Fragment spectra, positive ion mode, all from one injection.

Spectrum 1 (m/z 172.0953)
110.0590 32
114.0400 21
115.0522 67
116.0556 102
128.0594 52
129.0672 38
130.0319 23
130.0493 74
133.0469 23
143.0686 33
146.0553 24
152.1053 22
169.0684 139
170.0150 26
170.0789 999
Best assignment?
Tentative formulas, best first: C8H14NO3+, score 0.47. Small ions: 130.0493 C5H8NO3+. RT 149 s.

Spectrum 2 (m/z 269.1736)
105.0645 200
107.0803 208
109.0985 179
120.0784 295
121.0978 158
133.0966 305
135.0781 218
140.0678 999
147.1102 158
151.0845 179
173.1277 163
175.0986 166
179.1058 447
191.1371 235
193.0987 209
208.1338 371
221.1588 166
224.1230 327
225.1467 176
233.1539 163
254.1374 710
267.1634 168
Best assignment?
Small ions: 107.0803 C3H11N2O2+, 105.0645 C3H9N2O2+. RT 159 s.

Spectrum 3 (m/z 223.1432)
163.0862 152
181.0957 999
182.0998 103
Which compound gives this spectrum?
Best ion formula, uncertain: C12H19N2O2+. Another ion of the same compound would help confirm this. RT 161 s.
Fragment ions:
181.0957 C9H13N2O2+ (C3H6 lost)

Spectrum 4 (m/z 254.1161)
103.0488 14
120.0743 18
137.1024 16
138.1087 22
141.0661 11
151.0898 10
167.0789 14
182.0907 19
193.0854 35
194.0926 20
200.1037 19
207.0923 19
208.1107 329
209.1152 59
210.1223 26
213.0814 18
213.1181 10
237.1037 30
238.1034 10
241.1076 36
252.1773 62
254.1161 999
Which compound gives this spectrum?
Ion C16H16NO2+, likely [M+H]+ of C16H15NO2; structure open. RT 161 s.
Fragment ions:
254.1161 C16H16NO2+ precursor
241.1076 C15H15NO2+•
208.1107 C15H14N+ (CH2O2 lost)

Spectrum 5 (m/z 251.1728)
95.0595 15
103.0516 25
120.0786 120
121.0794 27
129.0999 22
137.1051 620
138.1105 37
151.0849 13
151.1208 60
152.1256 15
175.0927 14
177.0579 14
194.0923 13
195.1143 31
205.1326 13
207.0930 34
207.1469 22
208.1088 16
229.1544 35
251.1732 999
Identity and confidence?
Tentative formulas, best first: C14H23N2O2+, score 0.12. RT 165 s.

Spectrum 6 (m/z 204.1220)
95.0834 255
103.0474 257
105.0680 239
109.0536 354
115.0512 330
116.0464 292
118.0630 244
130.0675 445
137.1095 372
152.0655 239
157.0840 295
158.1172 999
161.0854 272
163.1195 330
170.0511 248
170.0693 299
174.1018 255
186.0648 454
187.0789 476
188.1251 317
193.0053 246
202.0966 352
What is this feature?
The ion is C9H18NO4+. Some main peaks are unassigned, so the spectrum may be mixed. RT 168 s.

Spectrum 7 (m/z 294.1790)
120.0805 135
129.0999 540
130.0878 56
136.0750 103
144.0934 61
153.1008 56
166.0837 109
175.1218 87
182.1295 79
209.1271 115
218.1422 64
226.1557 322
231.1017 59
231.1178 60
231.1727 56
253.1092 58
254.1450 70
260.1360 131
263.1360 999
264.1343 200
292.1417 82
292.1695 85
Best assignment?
Mass differences fit CH5N to 263.1360. Small ions: 136.0750 C8H10NO+. RT 168 s.

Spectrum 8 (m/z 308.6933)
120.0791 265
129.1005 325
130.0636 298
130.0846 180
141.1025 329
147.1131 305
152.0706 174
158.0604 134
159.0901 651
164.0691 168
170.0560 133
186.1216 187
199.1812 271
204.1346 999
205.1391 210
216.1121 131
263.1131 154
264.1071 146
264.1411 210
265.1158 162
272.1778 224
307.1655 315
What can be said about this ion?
No confident match or formula. RT 177 s.

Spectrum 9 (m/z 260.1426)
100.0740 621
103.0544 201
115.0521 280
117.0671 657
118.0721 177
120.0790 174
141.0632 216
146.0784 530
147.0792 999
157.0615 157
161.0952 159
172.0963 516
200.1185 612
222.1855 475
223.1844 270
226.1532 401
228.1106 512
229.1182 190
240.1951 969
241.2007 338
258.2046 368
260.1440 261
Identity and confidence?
Mass differences fit H2S to 226.1532. RT 179 s.

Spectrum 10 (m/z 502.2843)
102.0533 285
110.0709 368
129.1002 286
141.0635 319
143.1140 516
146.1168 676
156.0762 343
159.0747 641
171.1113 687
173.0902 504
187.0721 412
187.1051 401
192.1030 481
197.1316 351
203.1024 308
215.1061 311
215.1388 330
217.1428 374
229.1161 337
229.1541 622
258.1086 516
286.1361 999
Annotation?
Small ions: 173.0902 C7H13N2O3+, 159.0747 C6H11N2O3+, 146.1168 C7H16NO2+, 102.0533 C4H8NO2+. RT 181 s.

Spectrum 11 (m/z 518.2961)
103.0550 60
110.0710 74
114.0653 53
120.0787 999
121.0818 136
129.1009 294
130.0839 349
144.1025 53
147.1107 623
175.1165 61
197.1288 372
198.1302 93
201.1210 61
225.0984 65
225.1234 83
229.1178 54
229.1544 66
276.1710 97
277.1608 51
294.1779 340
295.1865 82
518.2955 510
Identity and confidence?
Best ion formula, uncertain: C26H40N5O6+. RT 191 s.
Fragment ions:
518.2955 C26H40N5O6+ precursor
294.1779 C15H24N3O3+
276.1710 C20H22N+
201.1210 C9H17N2O3+
175.1165 C6H15N4O2+
147.1107 C6H15N2O2+
129.1009 C6H13N2O+
120.0787 C8H10N+
114.0653 C4H8N3O+
110.0710 C5H8N3+

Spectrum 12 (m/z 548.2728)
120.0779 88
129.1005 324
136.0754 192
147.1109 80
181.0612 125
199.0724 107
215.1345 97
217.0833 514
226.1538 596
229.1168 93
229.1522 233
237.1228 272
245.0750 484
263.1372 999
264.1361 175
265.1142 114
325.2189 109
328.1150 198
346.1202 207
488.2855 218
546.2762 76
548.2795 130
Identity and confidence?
Tentative formulas, best first: C31H38N3O6+, score 0.09. Small ions: 147.1109 C6H15N2O2+, 136.0754 C8H10NO+. RT 197 s.

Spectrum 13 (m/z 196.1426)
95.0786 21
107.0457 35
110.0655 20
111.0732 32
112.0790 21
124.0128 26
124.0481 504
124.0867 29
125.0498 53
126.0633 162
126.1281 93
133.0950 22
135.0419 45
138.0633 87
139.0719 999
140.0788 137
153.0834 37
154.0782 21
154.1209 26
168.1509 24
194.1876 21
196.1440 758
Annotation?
Ion C10H18N3O+, likely [M+H]+ of C10H17N3O; structure open. A better scan would help confirm this. RT 204 s.
Fragment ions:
196.1440 C10H18N3O+ precursor
139.0719 C6H9N3O+•

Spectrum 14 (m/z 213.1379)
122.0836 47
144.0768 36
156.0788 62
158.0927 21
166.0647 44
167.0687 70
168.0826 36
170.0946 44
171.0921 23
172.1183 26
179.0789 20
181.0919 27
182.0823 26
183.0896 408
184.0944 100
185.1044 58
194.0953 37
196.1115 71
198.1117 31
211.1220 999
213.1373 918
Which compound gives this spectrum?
Ion C14H17N2+, likely [M+H]+ of C14H16N2; structure open. RT 206 s.

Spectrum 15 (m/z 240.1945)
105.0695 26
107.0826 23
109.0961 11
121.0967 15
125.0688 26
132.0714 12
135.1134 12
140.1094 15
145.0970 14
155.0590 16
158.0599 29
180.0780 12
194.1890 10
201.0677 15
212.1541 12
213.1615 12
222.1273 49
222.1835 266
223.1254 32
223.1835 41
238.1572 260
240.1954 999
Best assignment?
The ion is C14H26NO2+. RT 218 s.

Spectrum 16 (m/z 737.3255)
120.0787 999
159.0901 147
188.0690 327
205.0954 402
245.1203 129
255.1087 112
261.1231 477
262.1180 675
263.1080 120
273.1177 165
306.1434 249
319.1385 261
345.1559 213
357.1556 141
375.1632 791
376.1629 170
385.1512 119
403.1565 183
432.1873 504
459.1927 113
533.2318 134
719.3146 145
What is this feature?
Mass differences fit H2O to 719.3146. Small ions: 159.0901 C10H11N2+. RT 222 s.

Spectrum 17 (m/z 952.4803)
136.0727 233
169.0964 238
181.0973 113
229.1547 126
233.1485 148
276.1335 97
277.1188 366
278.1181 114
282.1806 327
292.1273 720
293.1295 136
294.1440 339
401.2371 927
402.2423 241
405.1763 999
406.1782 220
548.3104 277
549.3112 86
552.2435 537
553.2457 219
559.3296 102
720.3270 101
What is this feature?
Unknown. RT 229 s.

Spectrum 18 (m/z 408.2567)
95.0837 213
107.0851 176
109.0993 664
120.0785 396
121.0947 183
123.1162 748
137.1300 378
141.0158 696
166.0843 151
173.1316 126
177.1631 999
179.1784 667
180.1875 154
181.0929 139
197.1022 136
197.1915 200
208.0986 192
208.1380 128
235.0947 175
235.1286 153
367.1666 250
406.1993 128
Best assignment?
Small ions: 173.1316 C13H17+, 123.1162 C9H15+, 107.0851 C8H11+. RT 229 s.

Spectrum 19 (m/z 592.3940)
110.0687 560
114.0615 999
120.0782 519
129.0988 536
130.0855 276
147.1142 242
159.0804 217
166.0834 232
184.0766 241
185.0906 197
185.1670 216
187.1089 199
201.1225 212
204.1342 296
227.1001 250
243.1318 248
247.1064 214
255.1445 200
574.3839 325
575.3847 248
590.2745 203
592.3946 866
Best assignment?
Mass differences fit H2O to 574.3839. Small ions: 130.0855 C6H12NO2+. RT 231 s.

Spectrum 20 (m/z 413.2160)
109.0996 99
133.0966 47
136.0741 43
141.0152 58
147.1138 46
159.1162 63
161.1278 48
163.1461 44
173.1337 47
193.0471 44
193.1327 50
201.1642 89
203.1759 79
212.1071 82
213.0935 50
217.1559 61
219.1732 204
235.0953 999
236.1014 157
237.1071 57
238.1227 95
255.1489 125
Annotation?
Small ions: 159.1162 C12H15+, 109.0996 C8H13+. RT 233 s.

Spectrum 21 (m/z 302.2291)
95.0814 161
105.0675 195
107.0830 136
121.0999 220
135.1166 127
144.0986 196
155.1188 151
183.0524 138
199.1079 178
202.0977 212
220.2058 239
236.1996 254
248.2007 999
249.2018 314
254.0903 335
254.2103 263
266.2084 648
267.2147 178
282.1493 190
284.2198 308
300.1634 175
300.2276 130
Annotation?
Best ion formula, uncertain: C16H32NO4+. This spectrum alone may not be enough to confirm it. Some main peaks are unassigned, so the spectrum may be mixed. RT 234 s.

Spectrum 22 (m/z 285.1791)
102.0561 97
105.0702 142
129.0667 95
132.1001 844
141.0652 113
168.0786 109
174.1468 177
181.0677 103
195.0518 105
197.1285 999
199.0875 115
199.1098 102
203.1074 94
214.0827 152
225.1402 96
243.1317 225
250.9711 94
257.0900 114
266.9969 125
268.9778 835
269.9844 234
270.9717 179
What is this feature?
Mass differences fit C3H6 to 243.1317. RT 237 s.

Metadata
Source given for the study: animalia
Instrument: maXis
Preparation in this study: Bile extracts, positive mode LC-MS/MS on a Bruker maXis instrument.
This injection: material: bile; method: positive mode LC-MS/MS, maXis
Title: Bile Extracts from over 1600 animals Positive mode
Tags: Bile Acids, Animals, Bile Salts
Accession: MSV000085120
